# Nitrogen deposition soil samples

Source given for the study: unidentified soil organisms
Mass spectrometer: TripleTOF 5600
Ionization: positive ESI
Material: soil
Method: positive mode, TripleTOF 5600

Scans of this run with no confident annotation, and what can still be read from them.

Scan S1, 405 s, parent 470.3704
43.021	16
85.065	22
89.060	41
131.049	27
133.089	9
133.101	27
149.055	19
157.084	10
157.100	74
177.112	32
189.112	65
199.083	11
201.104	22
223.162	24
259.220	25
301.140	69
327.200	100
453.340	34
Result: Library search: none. No confident formula. Low-mass fragments fit 89.060 C4H9O2+. Possible markers: 89.060 (polyethylene glycol unit).

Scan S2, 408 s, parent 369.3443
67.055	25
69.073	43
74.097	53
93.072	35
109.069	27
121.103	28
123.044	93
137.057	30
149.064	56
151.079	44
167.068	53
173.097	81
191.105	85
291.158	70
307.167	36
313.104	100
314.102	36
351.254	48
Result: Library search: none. No confident formula. Low-mass fragments fit 93.072 C7H9+, 74.097 C4H12N+, 67.055 C5H7+.

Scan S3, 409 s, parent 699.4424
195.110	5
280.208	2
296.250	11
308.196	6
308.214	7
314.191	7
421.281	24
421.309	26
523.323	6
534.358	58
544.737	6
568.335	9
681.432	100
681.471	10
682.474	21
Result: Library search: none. Candidate ion formulas, none certain: C36H63N2O11+ (82% of fragment height). Precursor loses H2O to 681.432.

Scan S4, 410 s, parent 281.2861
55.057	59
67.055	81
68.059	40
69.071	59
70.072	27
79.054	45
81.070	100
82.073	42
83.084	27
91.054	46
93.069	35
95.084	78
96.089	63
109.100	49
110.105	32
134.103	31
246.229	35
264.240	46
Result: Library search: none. No confident formula. Low-mass fragments fit 69.071 C5H9+, 67.055 C5H7+.

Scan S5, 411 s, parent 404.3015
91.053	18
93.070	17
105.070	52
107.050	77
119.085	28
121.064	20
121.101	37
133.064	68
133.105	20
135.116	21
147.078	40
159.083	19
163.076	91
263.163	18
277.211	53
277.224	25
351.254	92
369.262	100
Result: Tentative composition C21H42NO6+. The call may need more than this one scan. Confidence 0.57.
Peak assignments: 91.053: C7H7+; 93.070: C7H9+; 105.070: C8H9+; 107.050: C7H7O+; 119.085: C9H11+; 121.064: C8H9O+; 121.101: C9H13+; 133.064: C9H9O+; 135.116: C10H15+; 163.076: C10H11O2+; 351.254: C21H35O4+ loss of 2 H2O + NH3; 369.262: C21H37O5+ loss of H2O + NH3

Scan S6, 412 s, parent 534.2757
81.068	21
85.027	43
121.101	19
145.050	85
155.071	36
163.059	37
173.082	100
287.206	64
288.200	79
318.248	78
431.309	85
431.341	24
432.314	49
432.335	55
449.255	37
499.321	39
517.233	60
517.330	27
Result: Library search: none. No confident formula.

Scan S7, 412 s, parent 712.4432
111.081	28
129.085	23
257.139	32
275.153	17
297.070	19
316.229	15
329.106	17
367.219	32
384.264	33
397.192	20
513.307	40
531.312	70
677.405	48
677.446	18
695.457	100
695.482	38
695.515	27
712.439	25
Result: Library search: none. No confident formula. Precursor loses H2O + NH3 to 677.405.

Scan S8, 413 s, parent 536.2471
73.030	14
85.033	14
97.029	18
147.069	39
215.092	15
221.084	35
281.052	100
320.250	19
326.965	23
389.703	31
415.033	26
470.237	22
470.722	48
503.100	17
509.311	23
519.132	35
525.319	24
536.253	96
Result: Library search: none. No confident formula. Low-mass fragments fit 73.030 C3H5O2+.
